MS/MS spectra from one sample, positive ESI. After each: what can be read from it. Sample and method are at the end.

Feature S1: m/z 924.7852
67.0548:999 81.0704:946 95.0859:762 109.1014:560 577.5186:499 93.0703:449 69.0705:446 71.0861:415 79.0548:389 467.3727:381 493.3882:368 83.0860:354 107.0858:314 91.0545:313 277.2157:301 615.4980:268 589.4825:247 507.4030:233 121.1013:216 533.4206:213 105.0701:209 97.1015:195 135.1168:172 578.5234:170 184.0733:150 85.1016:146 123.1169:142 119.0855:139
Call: Fragments with one fitting formula: 135.1168 C10H15+, 123.1169 C9H15+, 121.1013 C9H13+, 119.0855 C9H11+, 109.1014 C8H13+, 107.0858 C8H11+, 105.0701 C8H9+, 97.1015 C7H13+, 95.0859 C7H11+, 93.0703 C7H9+, 91.0545 C7H7+, 85.1016 C6H13+, 83.0860 C6H11+, 81.0704 C6H9+, 79.0548 C6H7+, 71.0861 C5H11+, 69.0705 C5H9+, 67.0548 C5H7+. Formula: undetermined. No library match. RT = 4.8 min

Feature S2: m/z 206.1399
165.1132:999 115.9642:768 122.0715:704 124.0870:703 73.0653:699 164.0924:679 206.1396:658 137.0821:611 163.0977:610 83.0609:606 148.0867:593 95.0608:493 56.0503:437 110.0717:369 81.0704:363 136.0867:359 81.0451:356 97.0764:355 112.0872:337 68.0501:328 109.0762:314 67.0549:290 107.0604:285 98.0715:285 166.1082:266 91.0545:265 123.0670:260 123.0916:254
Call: Ion formula C10H16N5+; adduct and structure open. A better scan would help confirm this. Estimated probability 0.93. RT = 4.8 min.
Peaks:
- 206.1396: C10H16N5+ (precursor)
- 166.1082: C7H12N5+
- 165.1132: C8H13N4+
- 163.0977: C8H11N4+
- 148.0867: C8H10N3+
- 137.0821: C6H9N4+
- 136.0867: C7H10N3+
- 124.0870: C6H10N3+
- 123.0916: C7H11N2+
- 123.0670: C5H7N4+
- 122.0715: C6H8N3+
- 112.0872: C5H10N3+
- 110.0717: C5H8N3+
- 109.0762: C6H9N2+
- 107.0604: C6H7N2+
- 98.0715: C4H8N3+
- 97.0764: C5H9N2+
- 95.0608: C5H7N2+
- 91.0545: C7H7+
- 83.0609: C4H7N2+
- 81.0704: C6H9+
- 81.0451: C4H5N2+
- 68.0501: C4H6N+
- 67.0549: C5H7+
- 56.0503: C3H6N+

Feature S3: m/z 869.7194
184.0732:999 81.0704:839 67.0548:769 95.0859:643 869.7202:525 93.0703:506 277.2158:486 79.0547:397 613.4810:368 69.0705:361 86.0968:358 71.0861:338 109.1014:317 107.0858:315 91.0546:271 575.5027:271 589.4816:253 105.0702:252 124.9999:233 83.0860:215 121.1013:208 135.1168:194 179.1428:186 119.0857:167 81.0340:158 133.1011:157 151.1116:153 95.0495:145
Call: Fragments with one fitting formula: 135.1168 C10H15+, 133.1011 C10H13+, 121.1013 C9H13+, 119.0857 C9H11+, 109.1014 C8H13+, 107.0858 C8H11+, 105.0702 C8H9+, 95.0859 C7H11+, 95.0495 C6H7O+, 93.0703 C7H9+, 91.0546 C7H7+, 86.0968 C5H12N+, 83.0860 C6H11+, 81.0704 C6H9+, 81.0340 C5H5O+, 79.0547 C6H7+, 71.0861 C5H11+, 69.0705 C5H9+, 67.0548 C5H7+. Formula: undetermined. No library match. RT = 4.8 min

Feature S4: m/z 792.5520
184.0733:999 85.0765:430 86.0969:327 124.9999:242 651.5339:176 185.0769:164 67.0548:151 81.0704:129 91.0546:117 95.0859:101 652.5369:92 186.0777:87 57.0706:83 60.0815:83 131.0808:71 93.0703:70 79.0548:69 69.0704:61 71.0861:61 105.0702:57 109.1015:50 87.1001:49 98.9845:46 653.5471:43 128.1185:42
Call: Tentative composition C45H79NO8P+. Likely class: Glycerophospholipids. Estimated probability 0.85. RT = 4.8 min.
Peaks:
- 184.0733: C5H15NO4P+
- 124.9999: C2H6O4P+
- 109.1015: C8H13+
- 105.0702: C8H9+
- 98.9845: H4O4P+
- 95.0859: C7H11+
- 93.0703: C7H9+
- 91.0546: C7H7+
- 86.0969: C5H12N+
- 81.0704: C6H9+
- 79.0548: C6H7+
- 71.0861: C5H11+
- 69.0704: C5H9+
- 67.0548: C5H7+
- 60.0815: C3H10N+
- 57.0706: C4H9+

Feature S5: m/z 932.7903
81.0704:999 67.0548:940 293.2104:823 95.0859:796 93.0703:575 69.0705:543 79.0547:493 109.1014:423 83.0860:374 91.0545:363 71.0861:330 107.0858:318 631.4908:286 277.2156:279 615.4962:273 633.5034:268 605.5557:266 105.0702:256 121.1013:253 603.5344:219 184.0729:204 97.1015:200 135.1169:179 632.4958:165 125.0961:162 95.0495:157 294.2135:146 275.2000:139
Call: Tentative composition C57H106NO8+. RT = 4.9 min.
Peaks:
- 603.5344: C39H71O4+
- 184.0729: C9H12O4+•
- 135.1169: C10H15+
- 125.0961: C8H13O+
- 121.1013: C9H13+
- 109.1014: C8H13+
- 107.0858: C8H11+
- 105.0702: C8H9+
- 97.1015: C7H13+
- 95.0859: C7H11+
- 95.0495: C6H7O+
- 93.0703: C7H9+
- 91.0545: C7H7+
- 83.0860: C6H11+
- 81.0704: C6H9+
- 79.0547: C6H7+
- 71.0861: C5H11+
- 69.0705: C5H9+
- 67.0548: C5H7+

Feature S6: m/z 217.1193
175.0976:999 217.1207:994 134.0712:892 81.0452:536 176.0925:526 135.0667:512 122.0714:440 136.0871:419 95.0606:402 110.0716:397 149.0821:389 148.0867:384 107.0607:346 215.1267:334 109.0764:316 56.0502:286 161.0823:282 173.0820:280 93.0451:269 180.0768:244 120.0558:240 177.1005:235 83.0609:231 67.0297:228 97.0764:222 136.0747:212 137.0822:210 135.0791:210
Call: Tentative composition C10H13N6+. Estimated probability 0.58. RT = 4.9 min.
Peaks:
- 217.1207: C10H13N6+ (precursor)
- 175.0976: C9H11N4+
- 173.0820: C9H9N4+
- 161.0823: C8H9N4+
- 149.0821: C7H9N4+
- 148.0867: C8H10N3+
- 137.0822: C6H9N4+
- 136.0871: C7H10N3+
- 135.0791: C7H9N3+•
- 135.0667: C6H7N4+
- 134.0712: C7H8N3+
- 122.0714: C6H8N3+
- 120.0558: C6H6N3+
- 110.0716: C5H8N3+
- 109.0764: C6H9N2+
- 107.0607: C6H7N2+
- 97.0764: C5H9N2+
- 95.0606: C5H7N2+
- 93.0451: C5H5N2+
- 83.0609: C4H7N2+
- 81.0452: C4H5N2+
- 67.0297: C3H3N2+
- 56.0502: C3H6N+

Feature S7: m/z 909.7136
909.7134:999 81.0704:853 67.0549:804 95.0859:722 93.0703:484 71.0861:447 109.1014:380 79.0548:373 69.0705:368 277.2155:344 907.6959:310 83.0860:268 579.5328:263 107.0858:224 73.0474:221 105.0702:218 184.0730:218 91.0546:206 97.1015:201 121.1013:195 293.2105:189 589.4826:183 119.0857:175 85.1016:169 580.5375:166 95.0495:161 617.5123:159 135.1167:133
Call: Tentative composition C55H98NaO8+. RT = 4.9 min.
Peaks:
- 909.7134: C55H98NaO8+ (precursor)
- 617.5123: C37H70NaO5+
- 579.5328: C35H72NaO4+
- 293.2105: C16H30NaO3+
- 277.2155: C16H30NaO2+
- 184.0730: C9H12O4+•
- 135.1167: C10H15+
- 121.1013: C9H13+
- 119.0857: C9H11+
- 109.1014: C8H13+
- 107.0858: C8H11+
- 105.0702: C8H9+
- 97.1015: C7H13+
- 95.0859: C7H11+
- 95.0495: C6H7O+
- 93.0703: C7H9+
- 91.0546: C7H7+
- 85.1016: C6H13+
- 83.0860: C6H11+
- 81.0704: C6H9+
- 79.0548: C6H7+
- 71.0861: C5H11+
- 69.0705: C5H9+
- 67.0549: C5H7+

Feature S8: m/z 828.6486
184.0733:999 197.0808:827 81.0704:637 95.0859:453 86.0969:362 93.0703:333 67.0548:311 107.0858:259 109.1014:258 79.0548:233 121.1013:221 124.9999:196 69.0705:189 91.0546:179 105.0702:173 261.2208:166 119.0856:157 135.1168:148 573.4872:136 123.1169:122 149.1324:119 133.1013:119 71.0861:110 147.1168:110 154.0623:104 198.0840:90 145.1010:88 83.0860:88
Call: Tentative composition C47H91NO8P+. A better scan would help confirm this. Estimated probability 0.67. RT = 4.9 min.
Peaks:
- 573.4872: C37H65O4+
- 261.2208: C18H29O+
- 197.0808: C10H13O4+
- 184.0733: C5H15NO4P+
- 154.0623: C4H13NO3P+
- 149.1324: C11H17+
- 147.1168: C11H15+
- 145.1010: C11H13+
- 135.1168: C10H15+
- 133.1013: C10H13+
- 124.9999: C2H6O4P+
- 123.1169: C9H15+
- 121.1013: C9H13+
- 119.0856: C9H11+
- 109.1014: C8H13+
- 107.0858: C8H11+
- 105.0702: C8H9+
- 95.0859: C7H11+
- 93.0703: C7H9+
- 91.0546: C7H7+
- 86.0969: C5H12N+
- 83.0860: C6H11+
- 81.0704: C6H9+
- 79.0548: C6H7+
- 71.0861: C5H11+
- 69.0705: C5H9+
- 67.0548: C5H7+

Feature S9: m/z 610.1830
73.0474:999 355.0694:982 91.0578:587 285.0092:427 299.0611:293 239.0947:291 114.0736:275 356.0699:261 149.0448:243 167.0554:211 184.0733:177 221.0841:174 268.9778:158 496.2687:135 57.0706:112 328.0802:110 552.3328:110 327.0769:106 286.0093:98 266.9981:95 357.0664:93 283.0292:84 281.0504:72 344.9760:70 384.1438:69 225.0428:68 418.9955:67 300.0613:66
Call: Reads as siloxane background ion. Estimated probability 0.95. RT = 5.0 min

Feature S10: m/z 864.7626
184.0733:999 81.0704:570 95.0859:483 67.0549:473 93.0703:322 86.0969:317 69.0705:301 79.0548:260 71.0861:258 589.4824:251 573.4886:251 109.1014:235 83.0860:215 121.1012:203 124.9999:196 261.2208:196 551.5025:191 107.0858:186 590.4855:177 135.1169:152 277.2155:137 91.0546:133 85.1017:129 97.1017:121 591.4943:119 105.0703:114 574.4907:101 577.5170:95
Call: Fragments with one fitting formula: 135.1169 C10H15+, 121.1012 C9H13+, 109.1014 C8H13+, 107.0858 C8H11+, 105.0703 C8H9+, 97.1017 C7H13+, 95.0859 C7H11+, 93.0703 C7H9+, 91.0546 C7H7+, 86.0969 C5H12N+, 85.1017 C6H13+, 83.0860 C6H11+, 81.0704 C6H9+, 79.0548 C6H7+, 71.0861 C5H11+, 69.0705 C5H9+, 67.0549 C5H7+. Formula: undetermined. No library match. RT = 5.0 min

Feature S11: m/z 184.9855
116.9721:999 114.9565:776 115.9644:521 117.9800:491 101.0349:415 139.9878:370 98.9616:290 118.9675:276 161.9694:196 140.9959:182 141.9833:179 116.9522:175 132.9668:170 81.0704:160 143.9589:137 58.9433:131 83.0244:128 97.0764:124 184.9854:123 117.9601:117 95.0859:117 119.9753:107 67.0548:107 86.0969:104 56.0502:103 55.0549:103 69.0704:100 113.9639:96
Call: Reads as inorganic or metal-containing ion. Estimated probability 0.80. RT = 5.0 min

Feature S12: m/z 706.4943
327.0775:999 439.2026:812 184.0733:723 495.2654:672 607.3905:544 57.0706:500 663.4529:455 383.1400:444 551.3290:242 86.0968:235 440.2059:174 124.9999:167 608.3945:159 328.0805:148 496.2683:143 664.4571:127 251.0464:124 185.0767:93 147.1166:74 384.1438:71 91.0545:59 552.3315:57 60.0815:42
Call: Fragments with one fitting formula: 147.1166 C11H15+, 91.0545 C7H7+, 86.0968 C5H12N+, 57.0706 C4H9+. Formula: undetermined. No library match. RT = 5.0 min

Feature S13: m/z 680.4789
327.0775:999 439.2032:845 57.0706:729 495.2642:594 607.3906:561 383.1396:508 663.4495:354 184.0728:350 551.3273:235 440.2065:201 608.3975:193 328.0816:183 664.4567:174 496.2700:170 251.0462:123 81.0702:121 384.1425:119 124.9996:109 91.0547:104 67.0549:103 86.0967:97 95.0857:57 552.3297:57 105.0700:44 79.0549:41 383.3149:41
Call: Likely Tris(2,4-di-tert-butylphenyl)phosphate, CC(C)(C)c1ccc(OP(=O)(Oc2ccc(C(C)(C)C)cc2C(C)(C)C)Oc2ccc(C(C)(C)C)cc2C(C)(C)C)c(C(C)(C)C)c1 (C42H63O4P, [M+NH4]+). Estimated probability 0.72. RT = 5.0 min.
Peaks:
- 607.3906: C38H56O4P+
- 439.2032: C26H32O4P+
- 327.0775: C18H16O4P+
- 124.9996: C2H6O4P+
- 105.0700: C8H9+
- 95.0857: C7H11+
- 91.0547: C7H7+
- 81.0702: C6H9+
- 79.0549: C6H7+
- 67.0549: C5H7+
- 57.0706: C4H9+ (*C(C)(C)C)
Ranked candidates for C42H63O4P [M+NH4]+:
- Tris(2,4-di-tert-butylphenyl)phosphate, CC(C)(C)c1ccc(OP(=O)(Oc2ccc(C(C)(C)C)cc2C(C)(C)C)Oc2ccc(C(C)(C)C)cc2C(C)(C)C)c(C(C)(C)C)c1: 72%
- something else: 28%

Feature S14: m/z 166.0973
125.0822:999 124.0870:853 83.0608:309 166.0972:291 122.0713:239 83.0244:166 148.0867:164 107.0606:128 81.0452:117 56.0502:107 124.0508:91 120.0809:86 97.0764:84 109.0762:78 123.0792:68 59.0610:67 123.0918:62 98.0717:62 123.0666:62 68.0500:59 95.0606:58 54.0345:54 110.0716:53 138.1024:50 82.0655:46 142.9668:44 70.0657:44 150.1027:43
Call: Tentative composition C8H12N3O+. Estimated probability 0.54. RT = 5.0 min.
Peaks:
- 166.0972: C8H12N3O+ (precursor)
- 148.0867: C8H10N3+
- 138.1024: C7H12N3+
- 124.0870: C6H10N3+
- 124.0508: C5H6N3O+
- 123.0918: C7H11N2+
- 122.0713: C6H8N3+
- 110.0716: C5H8N3+
- 109.0762: C6H9N2+
- 107.0606: C6H7N2+
- 98.0717: C4H8N3+
- 97.0764: C5H9N2+
- 95.0606: C5H7N2+
- 83.0608: C4H7N2+
- 83.0244: C3H3N2O+
- 82.0655: C5H8N+
- 81.0452: C4H5N2+
- 70.0657: C4H8N+
- 68.0500: C4H6N+
- 59.0610: C2H7N2+
- 56.0502: C3H6N+
- 54.0345: C3H4N+

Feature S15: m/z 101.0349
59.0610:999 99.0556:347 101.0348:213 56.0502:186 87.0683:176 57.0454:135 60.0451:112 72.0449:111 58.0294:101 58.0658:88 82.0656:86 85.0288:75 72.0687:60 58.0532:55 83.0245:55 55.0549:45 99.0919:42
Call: Ion C3H5N2O2+, likely [M+H]+ of C3H4N2O2; structure open. Much of the strong signal is not assigned to this ion. RT = 5.1 min

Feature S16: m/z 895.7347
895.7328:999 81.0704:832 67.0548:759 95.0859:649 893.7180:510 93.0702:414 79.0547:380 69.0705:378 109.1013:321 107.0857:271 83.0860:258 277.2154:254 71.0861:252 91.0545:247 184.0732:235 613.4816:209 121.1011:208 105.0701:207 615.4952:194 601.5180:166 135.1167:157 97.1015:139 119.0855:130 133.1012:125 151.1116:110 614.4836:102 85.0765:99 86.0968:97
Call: Fragments with one fitting formula: 135.1167 C10H15+, 133.1012 C10H13+, 121.1011 C9H13+, 119.0855 C9H11+, 109.1013 C8H13+, 107.0857 C8H11+, 105.0701 C8H9+, 97.1015 C7H13+, 95.0859 C7H11+, 93.0702 C7H9+, 91.0545 C7H7+, 86.0968 C5H12N+, 85.0765 C4H9N2+, 83.0860 C6H11+, 81.0704 C6H9+, 79.0547 C6H7+, 71.0861 C5H11+, 69.0705 C5H9+, 67.0548 C5H7+. Formula: undetermined. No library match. RT = 5.1 min

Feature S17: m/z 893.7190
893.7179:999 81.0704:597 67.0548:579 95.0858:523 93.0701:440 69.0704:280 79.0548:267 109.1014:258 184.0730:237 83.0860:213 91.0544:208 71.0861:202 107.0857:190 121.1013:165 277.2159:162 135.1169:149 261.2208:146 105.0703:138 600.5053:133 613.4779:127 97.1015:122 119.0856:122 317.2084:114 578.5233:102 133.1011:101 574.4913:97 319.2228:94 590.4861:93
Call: Fragments with one fitting formula: 135.1169 C10H15+, 133.1011 C10H13+, 121.1013 C9H13+, 119.0856 C9H11+, 109.1014 C8H13+, 107.0857 C8H11+, 105.0703 C8H9+, 97.1015 C7H13+, 95.0858 C7H11+, 93.0701 C7H9+, 91.0544 C7H7+, 83.0860 C6H11+, 81.0704 C6H9+, 79.0548 C6H7+, 71.0861 C5H11+, 69.0704 C5H9+, 67.0548 C5H7+. Formula: undetermined. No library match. RT = 5.1 min

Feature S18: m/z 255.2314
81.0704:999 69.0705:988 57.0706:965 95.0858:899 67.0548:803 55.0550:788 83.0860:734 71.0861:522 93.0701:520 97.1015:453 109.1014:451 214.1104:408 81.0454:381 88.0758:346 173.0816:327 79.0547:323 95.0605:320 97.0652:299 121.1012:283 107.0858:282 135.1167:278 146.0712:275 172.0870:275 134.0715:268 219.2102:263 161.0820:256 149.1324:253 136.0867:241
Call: Ion C16H31O2+, likely [M+H]+ of C16H30O2; structure open. Estimated probability 0.72. RT = 5.1 min.
Peaks:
- 135.1167: C10H15+
- 121.1012: C9H13+
- 109.1014: C8H13+
- 107.0858: C8H11+
- 97.1015: C7H13+
- 97.0652: C6H9O+
- 95.0858: C7H11+
- 93.0701: C7H9+
- 83.0860: C6H11+
- 81.0704: C6H9+
- 79.0547: C6H7+
- 71.0861: C5H11+
- 69.0705: C5H9+
- 67.0548: C5H7+
- 57.0706: C4H9+
- 55.0550: C4H7+

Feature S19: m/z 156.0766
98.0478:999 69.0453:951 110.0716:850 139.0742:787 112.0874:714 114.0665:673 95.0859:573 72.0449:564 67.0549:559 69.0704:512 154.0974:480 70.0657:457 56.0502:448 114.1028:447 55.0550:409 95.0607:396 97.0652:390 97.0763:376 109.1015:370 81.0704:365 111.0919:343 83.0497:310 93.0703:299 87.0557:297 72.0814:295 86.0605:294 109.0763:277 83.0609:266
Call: Ion C6H10N3O2+, likely [M+H]+ of C6H9N3O2; structure open. Estimated probability 0.71. RT = 5.1 min.
Peaks:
- 139.0742: C6H9N3O+•
- 114.0665: C4H8N3O+
- 112.0874: C5H10N3+
- 110.0716: C5H8N3+
- 97.0763: C5H9N2+
- 95.0607: C5H7N2+
- 87.0557: C3H7N2O+
- 86.0605: C4H8NO+
- 83.0609: C4H7N2+
- 83.0497: C5H7O+
- 72.0814: C4H10N+
- 72.0449: C3H6NO+
- 70.0657: C4H8N+
- 69.0704: C5H9+
- 69.0453: C3H5N2+
- 67.0549: C5H7+
- 56.0502: C3H6N+
- 55.0550: C4H7+

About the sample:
Sample origin: Mus musculus
Acquired on: Q Exactive
Preparation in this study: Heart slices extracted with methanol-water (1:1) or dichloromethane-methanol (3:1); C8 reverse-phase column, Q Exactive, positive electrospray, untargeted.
Sample metadata: treatment: vehicle; material: heart slices; latitude and longitude as deposited: 35.19 N, 97.44 W; extract: methanol-water (1:1); method: C8 column, positive mode, Q Exactive
Study: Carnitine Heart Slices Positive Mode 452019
